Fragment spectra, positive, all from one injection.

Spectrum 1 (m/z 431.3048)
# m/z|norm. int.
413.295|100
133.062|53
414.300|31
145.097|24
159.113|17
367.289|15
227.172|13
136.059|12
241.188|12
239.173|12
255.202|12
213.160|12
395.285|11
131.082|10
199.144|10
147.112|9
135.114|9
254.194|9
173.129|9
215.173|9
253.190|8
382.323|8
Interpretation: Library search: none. Candidate ion formulas, none certain: C24H39N4O3+, score 0.29. Neutral losses: H2O to 413.295, 2 H2O to 395.285, CH2O2 + H2O to 367.289. Fragments with one fitting formula: 145.097 C6H13N2O2+. Retention time: 5.5 min.

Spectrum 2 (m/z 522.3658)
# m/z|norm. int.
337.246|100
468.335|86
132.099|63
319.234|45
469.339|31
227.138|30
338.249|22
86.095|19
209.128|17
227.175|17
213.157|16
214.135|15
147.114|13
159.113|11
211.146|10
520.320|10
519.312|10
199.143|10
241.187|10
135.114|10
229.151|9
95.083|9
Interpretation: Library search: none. No confident formula. Neutral losses: 3 H2O to 468.335. Retention time: 5.5 min.

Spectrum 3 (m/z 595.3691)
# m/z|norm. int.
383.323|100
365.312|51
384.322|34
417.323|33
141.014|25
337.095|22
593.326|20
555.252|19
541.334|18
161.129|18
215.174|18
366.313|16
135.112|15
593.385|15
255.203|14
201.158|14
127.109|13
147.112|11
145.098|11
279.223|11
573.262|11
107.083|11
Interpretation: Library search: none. No confident formula. Neutral losses: 3 H2O to 541.334. Fragments with one fitting formula: 135.112 C5H15N2O2+. Retention time: 5.5 min.

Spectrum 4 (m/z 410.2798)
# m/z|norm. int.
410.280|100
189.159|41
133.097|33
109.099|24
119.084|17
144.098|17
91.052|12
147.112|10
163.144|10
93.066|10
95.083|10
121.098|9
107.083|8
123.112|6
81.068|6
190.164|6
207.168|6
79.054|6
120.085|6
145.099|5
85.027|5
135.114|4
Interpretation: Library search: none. No confident formula. Fragments with one fitting formula: 147.112 C6H15N2O2+, 133.097 C5H13N2O2+. Retention time: 5.6 min.

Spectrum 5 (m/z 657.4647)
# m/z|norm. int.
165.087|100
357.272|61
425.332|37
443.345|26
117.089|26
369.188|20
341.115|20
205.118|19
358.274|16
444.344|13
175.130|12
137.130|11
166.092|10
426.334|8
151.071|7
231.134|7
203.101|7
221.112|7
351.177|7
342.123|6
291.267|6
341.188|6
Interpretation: Best ion formula, uncertain: C34H66NaO10+. The call may need more than this one scan. Retention time: 6.0 min.

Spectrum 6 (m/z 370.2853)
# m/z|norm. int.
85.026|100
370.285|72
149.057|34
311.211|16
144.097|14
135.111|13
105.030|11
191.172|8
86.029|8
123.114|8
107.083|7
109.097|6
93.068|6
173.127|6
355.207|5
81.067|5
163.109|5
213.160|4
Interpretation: Ion C21H37N3NaO+, likely [M+Na]+ of C21H37N3O; structure open. Another ion of the same compound would help confirm this. (p = 0.75). Retention time: 6.1 min.
Peak assignments: 370.285: precursor; 311.211: C18H28N2NaO+ loss of C3H9N; 163.109: C9H16NaO+

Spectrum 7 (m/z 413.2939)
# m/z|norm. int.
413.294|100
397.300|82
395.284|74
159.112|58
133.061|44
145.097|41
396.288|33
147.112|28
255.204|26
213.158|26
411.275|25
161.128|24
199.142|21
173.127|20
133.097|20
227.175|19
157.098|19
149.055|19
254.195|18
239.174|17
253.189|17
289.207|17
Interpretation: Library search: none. No confident formula. Neutral losses: H2O to 395.284. Fragments with one fitting formula: 147.112 C6H15N2O2+. Retention time: 6.1 min.

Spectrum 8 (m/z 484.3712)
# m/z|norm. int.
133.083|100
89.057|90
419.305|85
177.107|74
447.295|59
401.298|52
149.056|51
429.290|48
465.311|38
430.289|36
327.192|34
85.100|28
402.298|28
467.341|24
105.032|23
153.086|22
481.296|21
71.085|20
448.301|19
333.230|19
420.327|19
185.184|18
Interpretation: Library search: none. No confident formula. Neutral losses: NH3 to 467.341. Fragments with one fitting formula: 71.085 C5H11+. Retention time: 6.4 min.

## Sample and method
Sample origin: Homo sapiens
Acquired on: maXis
Preparation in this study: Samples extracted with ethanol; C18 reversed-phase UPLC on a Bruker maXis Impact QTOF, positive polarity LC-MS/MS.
Method: C18 RP-UPLC maXis Impact positive mode
Material: feces
Clinical group: healthy late preterm infant
Keywords: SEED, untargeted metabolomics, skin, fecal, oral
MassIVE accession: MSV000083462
